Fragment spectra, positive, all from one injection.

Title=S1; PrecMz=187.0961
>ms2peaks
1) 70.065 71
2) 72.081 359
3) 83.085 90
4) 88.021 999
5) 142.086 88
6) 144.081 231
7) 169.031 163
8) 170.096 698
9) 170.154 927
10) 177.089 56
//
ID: The ion is C9H15O4+. This scan alone may not settle the call. Some main peaks are unassigned, so the spectrum may be mixed. tR 9.0 min.

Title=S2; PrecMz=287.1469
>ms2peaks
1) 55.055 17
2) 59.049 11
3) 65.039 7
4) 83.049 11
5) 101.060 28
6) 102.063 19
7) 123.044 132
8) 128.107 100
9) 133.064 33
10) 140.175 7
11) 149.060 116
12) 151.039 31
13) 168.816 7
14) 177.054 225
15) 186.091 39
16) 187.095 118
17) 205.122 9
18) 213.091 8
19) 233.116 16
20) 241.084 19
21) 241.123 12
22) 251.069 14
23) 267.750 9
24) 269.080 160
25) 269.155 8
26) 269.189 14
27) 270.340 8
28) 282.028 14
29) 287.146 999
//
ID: By mass alone: 128.107 C7H14NO+, 123.044 C7H7O2+, 101.060 C5H9O2+, 55.055 C4H7+. No confident formula. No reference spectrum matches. tR 9.0 min.

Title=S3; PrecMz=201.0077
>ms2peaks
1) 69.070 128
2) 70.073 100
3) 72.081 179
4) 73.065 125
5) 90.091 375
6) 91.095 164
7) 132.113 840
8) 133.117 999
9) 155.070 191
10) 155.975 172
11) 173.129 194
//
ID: No confident formula. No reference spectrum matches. tR 8.9 min.

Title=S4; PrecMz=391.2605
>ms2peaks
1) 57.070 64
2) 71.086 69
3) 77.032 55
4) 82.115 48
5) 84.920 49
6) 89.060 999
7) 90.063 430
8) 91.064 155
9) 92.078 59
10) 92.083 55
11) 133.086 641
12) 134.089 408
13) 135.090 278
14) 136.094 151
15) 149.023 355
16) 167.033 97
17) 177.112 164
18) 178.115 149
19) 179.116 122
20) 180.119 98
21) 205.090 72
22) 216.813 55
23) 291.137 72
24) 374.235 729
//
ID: Neutral losses: NH3 to 374.235. Ranked ion formulas (unconfirmed): C19H39N2O4S+ (score 0.58, explains 52%). If right, neutral C19H38N2O4S, [M+H]+. Under C19H39N2O4S+: peaks explained: 374.235 C19H36NO4S+, 291.137 C12H23N2O4S+, 167.033 C8H7O4+, 149.023 C8H5O3+, 71.086 C5H11+, 57.070 C4H9+. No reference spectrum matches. tR 9.0 min.

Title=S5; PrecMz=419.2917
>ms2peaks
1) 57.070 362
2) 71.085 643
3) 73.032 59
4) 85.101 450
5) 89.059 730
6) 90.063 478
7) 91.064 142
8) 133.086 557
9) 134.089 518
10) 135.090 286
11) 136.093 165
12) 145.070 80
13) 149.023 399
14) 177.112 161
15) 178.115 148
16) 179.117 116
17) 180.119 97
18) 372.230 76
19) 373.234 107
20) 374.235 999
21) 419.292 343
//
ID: Neutral losses: C2H7N to 374.235. By mass alone: 133.086 C6H13O3+, 89.059 C4H9O2+, 85.101 C6H13+, 71.085 C5H11+, 57.070 C4H9+. Possible markers: 133.086 (polyethylene glycol unit), 89.059 (polyethylene glycol unit). No confident formula. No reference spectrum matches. tR 9.0 min.

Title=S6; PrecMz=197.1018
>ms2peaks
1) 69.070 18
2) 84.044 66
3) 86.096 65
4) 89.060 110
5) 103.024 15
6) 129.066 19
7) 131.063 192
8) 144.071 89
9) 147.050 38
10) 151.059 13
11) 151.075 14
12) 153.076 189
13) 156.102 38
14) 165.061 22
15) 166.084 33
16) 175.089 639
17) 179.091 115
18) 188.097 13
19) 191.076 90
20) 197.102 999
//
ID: Neutral losses: H2O to 179.091. By mass alone: 153.076 C5H13O5+, 89.060 C4H9O2+, 86.096 C5H12N+, 84.044 C4H6NO+. Possible markers: 89.060 (polyethylene glycol unit). No confident formula. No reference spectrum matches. tR 9.0 min.

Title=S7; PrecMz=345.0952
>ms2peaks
1) 123.044 999 = C7H7O2+
2) 163.038 343 = C9H7O3+
3) 165.054 237 = C9H9O3+
4) 175.039 88 = C10H7O3+
5) 179.052 49
6) 204.064 81
7) 218.083 61
8) 223.059 391
9) 238.060 203
10) 272.980 55
11) 327.084 120
12) 345.095 186 = precursor
//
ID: C18H17O7+; most likely C18H16O7 as [M+H]+. No structure assigned. tR 9.0 min.

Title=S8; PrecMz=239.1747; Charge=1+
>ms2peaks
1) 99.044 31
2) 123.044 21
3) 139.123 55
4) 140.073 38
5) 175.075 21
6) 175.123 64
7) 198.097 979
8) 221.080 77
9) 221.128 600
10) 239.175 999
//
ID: Tentative composition C13H23N2O2+. This ion alone may not settle the call. Some main peaks are unassigned, so the spectrum may be mixed. tR 8.9 min.

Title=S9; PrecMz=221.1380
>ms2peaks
1) 87.044 29
2) 89.060 999 = C4H9O2+
3) 107.070 20
4) 116.026 21
5) 133.086 358 = C6H13O3+ (C4H8O2 lost)
6) 161.059 102
7) 161.096 26
8) 163.039 92
9) 175.074 36
10) 175.087 35
11) 179.070 24
12) 192.974 20
13) 193.049 22
14) 203.070 22
//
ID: C10H21O5+; most likely C10H20O5 as [M+H]+. No structure assigned. tR 9.0 min.
Candidates, with the chance of each: 15-Crown-5, C1COCCOCCOCCOCCO1 as [M+H]+, p=0.41; pentaethylene glycol, OCCOCCOCCOCCOCCO as [M+H-H2O]+, p=0.20; 1,2,5,8,11-pentaoxacyclopentadecane, C1CCOOCCOCCOCCOC1 as [M+H]+, p=0.05; none of these, p=0.34

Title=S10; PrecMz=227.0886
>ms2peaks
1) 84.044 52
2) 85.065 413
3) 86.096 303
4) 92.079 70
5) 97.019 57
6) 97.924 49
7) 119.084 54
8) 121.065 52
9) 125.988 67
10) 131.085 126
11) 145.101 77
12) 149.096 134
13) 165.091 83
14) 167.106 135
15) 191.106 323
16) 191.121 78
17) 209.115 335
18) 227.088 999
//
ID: By mass alone: 85.065 C5H9O+. No confident formula. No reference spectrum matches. tR 9.0 min.

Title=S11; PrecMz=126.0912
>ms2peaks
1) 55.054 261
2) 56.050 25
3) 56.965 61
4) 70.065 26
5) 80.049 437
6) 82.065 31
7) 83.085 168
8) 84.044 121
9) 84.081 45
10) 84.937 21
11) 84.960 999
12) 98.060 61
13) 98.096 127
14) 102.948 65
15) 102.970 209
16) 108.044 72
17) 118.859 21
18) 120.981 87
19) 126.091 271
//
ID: Tentative composition C7H12NO+. tR 9.0 min.

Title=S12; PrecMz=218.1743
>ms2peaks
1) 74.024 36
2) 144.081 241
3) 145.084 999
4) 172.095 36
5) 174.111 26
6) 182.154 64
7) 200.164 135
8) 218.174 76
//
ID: The ion is C11H24NO3+. This scan alone may not settle the call. Some main peaks are unassigned, so the spectrum may be mixed. tR 8.9 min.

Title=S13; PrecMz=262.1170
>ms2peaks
1) 62.060 58 = C2H8NO+
2) 74.060 34
3) 85.076 26
4) 113.071 122 = C5H9N2O+
5) 118.086 26
6) 119.859 23
7) 150.054 28
8) 176.071 28
9) 180.102 28
10) 200.070 51 = C12H10NO2+ (CH6N2O lost)
11) 216.066 55 = C12H10NO3+ (CH6N2 lost)
12) 218.094 40
13) 226.049 58
14) 226.142 40
15) 233.091 54
16) 234.076 59
17) 234.123 999 = C12H16N3O2+ (CO lost)
18) 244.060 892
19) 244.153 35
20) 244.190 34
21) 262.119 417 = precursor
//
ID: Tentative composition C13H16N3O3+. This scan alone may not settle the call. tR 9.0 min.

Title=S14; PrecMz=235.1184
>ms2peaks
1) 92.079 27
2) 92.084 24
3) 97.029 24
4) 99.080 99 = C6H11O+
5) 137.046 999 = C5H5N4O+ (C6H10O lost)
6) 157.142 37
7) 171.117 25
8) 174.149 20
9) 175.038 24
10) 175.152 63
11) 189.127 23
12) 217.121 26
13) 217.161 56
14) 217.195 22
15) 235.116 259 = precursor
//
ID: Tentative composition C11H15N4O2+. This scan alone may not settle the call. tR 9.0 min.

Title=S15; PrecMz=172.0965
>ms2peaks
1) 72.044 28
2) 84.081 23
3) 89.071 44
4) 89.940 23
5) 90.074 37
6) 98.096 39
7) 107.950 38
8) 125.961 31
9) 126.091 999 = C7H12NO+ (CH2O2 lost)
10) 126.127 21
11) 130.966 60
12) 144.081 59
13) 148.977 250
14) 154.086 169 = C8H12NO2+ (H2O lost)
15) 172.096 448 = precursor
//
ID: C8H14NO3+; most likely C8H13NO3 as [M+H]+. No structure assigned. tR 8.9 min.

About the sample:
Source: Homo sapiens
Run details: extract: lyophilized; treatment: vegan diet; material: stool; method: LC-MS/MS positive, data-dependent MS2 setting IE2
Study: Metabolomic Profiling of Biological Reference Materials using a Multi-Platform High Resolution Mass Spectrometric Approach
Tags: Metabolomics, Biofluid
Accession: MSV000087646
